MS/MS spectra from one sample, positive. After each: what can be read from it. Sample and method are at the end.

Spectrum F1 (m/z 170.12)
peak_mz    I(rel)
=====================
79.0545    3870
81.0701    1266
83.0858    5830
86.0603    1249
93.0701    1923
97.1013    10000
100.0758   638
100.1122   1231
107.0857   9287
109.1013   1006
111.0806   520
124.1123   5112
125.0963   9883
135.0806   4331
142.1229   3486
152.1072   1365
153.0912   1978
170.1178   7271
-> No confident match or formula. Retention time: 5.7 min.

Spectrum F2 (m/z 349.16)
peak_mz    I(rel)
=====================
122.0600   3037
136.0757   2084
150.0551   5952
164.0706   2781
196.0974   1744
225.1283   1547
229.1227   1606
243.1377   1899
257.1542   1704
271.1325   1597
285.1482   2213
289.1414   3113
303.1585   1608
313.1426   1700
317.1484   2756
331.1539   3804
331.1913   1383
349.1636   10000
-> Reads as calcium adduct ion (CaC14H31NO4S+). Confidence 0.53. Retention time: 6.2 min.

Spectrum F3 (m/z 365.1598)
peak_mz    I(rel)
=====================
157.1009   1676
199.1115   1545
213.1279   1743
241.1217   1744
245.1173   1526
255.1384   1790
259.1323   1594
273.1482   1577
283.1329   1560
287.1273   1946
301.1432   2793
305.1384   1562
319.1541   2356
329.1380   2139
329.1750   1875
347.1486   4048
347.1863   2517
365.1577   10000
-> Fragments with one fitting formula: 157.1009 C12H13+. Retention time: 6.2 min.

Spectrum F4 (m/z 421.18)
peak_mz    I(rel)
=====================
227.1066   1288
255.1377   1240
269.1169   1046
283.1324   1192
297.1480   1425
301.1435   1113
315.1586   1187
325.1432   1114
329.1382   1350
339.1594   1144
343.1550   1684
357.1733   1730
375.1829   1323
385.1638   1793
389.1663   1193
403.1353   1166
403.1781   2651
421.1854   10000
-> Reads as calcium adduct ion (CaC17H35NO6S+). Confidence 0.56. Retention time: 6.1 min.

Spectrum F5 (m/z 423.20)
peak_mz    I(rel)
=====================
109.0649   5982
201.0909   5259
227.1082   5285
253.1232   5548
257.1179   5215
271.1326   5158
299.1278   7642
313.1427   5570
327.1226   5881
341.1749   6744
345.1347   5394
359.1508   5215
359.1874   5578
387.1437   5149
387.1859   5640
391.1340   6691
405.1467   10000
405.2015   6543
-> Reads as calcium adduct ion (CaC16H35N2O8+). Confidence 0.58. Retention time: 6.0 min.

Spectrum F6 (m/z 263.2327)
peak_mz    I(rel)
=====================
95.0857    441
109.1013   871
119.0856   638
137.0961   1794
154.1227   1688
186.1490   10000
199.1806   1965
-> Not annotated. Retention time: 5.9 min.

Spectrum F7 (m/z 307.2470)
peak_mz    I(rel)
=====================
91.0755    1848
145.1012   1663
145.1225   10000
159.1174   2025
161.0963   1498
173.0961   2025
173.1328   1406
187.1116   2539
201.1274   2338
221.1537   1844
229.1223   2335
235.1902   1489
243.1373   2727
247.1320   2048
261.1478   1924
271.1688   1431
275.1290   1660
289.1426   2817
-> Fragments with one fitting formula: 145.1225 C8H17O2+, 91.0755 C4H11O2+. Retention time: 6.1 min.

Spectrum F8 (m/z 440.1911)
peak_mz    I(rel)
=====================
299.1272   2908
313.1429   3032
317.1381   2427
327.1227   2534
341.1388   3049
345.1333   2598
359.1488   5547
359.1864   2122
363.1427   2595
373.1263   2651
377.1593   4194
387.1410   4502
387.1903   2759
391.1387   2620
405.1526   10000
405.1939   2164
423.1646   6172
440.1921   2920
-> Unknown. Retention time: 5.6 min.

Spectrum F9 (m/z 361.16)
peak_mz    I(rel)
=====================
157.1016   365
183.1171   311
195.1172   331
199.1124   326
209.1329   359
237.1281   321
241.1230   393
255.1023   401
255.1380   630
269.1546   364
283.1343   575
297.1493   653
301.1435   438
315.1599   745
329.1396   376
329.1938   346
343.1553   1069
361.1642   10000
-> Reads as calcium adduct ion (CaC15H31NO4S+). Confidence 0.59. Retention time: 5.8 min.

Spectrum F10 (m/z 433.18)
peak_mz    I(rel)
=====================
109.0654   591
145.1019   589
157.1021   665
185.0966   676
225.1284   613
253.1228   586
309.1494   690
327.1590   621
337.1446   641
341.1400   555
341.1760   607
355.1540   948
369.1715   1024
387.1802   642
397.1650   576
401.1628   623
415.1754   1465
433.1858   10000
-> Fragments with one fitting formula: 145.1019 C11H13+, 109.0654 C7H9O+. Retention time: 6.1 min.

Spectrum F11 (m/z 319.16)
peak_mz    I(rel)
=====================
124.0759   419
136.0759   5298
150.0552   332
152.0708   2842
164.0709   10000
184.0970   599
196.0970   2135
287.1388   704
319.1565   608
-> Fragments with one fitting formula: 152.0708 C8H10NO2+, 136.0759 C8H10NO+. Retention time: 5.9 min.

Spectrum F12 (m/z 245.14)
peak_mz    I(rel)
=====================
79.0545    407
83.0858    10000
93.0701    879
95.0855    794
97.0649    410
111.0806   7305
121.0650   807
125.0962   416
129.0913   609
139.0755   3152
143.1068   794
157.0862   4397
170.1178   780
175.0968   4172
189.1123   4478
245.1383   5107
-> Fragments with one fitting formula: 170.1178 C9H16NO2+, 157.0862 C8H13O3+, 143.1068 C8H15O2+, 129.0913 C7H13O2+, 111.0806 C7H11O+, 95.0855 C7H11+, 93.0701 C7H9+, 83.0858 C6H11+. Retention time: 5.6 min.

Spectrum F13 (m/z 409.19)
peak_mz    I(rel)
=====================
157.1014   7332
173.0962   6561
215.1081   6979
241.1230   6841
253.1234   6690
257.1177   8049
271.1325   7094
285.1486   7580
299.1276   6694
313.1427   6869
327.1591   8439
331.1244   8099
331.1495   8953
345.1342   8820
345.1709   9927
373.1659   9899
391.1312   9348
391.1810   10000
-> Reads as calcium adduct ion (CaC17H36NO5Cl+). This scan alone may not settle the call. Confidence 0.69. Retention time: 5.7 min.

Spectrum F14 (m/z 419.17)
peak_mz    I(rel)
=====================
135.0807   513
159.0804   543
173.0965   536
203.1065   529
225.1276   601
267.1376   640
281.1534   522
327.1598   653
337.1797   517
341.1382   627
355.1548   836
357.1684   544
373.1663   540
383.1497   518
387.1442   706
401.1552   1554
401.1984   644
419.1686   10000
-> Fragments with one fitting formula: 135.0807 C9H11O+. Retention time: 6.1 min.

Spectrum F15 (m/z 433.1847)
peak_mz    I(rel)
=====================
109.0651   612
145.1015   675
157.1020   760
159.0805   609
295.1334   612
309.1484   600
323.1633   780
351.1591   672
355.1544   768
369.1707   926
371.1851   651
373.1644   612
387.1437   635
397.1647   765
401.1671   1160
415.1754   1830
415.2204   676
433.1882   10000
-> Fragments with one fitting formula: 145.1015 C11H13+, 109.0651 C7H9O+. Retention time: 6.0 min.

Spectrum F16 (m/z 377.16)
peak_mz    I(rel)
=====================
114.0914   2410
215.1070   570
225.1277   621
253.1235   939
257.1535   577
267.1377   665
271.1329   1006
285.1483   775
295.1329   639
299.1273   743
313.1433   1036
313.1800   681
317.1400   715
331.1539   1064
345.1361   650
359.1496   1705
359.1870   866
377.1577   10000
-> Fragments with one fitting formula: 114.0914 C6H12NO+. Retention time: 6.1 min.

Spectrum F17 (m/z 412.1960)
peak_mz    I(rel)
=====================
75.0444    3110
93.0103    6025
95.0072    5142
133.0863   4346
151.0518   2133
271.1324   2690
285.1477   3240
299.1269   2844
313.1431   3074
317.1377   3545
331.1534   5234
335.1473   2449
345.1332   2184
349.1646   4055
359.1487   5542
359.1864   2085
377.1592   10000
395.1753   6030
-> Fragments with one fitting formula: 133.0863 C6H13O3+, 75.0444 C3H7O2+. Retention time: 6.1 min.

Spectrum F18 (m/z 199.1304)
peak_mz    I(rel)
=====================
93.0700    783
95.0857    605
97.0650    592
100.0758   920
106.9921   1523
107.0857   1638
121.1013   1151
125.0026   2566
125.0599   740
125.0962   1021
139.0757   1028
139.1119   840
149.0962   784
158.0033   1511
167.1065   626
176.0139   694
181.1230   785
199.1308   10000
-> Fragments with one fitting formula: 139.0757 C8H11O2+, 125.0962 C8H13O+, 125.0599 C7H9O2+. Retention time: 5.6 min.

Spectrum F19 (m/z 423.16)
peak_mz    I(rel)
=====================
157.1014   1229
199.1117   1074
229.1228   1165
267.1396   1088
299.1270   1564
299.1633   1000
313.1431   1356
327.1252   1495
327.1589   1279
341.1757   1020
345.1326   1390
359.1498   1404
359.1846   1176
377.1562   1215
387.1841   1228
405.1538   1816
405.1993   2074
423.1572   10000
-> Reads as calcium adduct ion (CaC16H33NO7S+). This scan alone may not settle the call. Confidence 0.80. Retention time: 6.1 min.

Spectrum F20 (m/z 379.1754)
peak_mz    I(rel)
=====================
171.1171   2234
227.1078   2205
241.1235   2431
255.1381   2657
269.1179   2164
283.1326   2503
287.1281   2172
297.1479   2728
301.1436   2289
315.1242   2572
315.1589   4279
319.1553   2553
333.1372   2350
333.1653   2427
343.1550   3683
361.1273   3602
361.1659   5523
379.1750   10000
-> Fragments with one fitting formula: 171.1171 C13H15+. Retention time: 5.7 min.

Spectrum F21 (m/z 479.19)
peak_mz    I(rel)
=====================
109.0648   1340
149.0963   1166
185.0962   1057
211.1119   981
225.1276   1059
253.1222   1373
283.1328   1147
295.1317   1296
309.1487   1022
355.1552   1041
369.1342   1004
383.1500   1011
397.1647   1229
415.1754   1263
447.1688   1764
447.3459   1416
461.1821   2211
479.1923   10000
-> Fragments with one fitting formula: 149.0963 C10H13O+, 109.0648 C7H9O+. Retention time: 5.6 min.

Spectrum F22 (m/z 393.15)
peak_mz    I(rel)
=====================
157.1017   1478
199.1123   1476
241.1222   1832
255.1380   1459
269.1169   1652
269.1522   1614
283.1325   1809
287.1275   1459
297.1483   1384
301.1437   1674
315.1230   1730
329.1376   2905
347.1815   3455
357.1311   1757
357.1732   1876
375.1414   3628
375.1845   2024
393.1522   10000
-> Reads as calcium adduct ion (CaC15H31NO6S+). Confidence 0.73. Retention time: 5.7 min.

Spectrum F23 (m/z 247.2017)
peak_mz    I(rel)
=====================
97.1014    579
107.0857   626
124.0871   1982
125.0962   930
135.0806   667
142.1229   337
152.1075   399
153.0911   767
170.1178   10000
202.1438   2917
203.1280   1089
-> Fragments with one fitting formula: 125.0962 C8H13O+, 97.1014 C7H13+. Retention time: 5.7 min.

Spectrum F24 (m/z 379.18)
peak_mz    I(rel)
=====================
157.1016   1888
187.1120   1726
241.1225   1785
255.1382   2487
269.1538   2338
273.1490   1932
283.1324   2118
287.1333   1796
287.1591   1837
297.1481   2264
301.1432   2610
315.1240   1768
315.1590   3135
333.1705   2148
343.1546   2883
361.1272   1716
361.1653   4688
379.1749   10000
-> Reads as calcium adduct ion (CaC16H34NO4Cl+). Confidence 0.53. Retention time: 5.8 min.

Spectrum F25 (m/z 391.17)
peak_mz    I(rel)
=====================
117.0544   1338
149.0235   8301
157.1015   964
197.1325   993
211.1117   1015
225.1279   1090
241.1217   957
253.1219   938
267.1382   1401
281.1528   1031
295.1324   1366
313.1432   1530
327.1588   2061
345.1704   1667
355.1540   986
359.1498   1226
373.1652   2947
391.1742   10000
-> Fragments with one fitting formula: 157.1015 C12H13+, 117.0544 C5H9O3+. Retention time: 6.0 min.

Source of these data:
Source given for the study: environmental samples
Mass spectrometer: Q Exactive
Sample metadata: setting: coral reef; material: coral reef seawater dissolved organic matter; extract: PPL solid phase extraction
Title: Coral Reef DOM - HRAMP
Keywords: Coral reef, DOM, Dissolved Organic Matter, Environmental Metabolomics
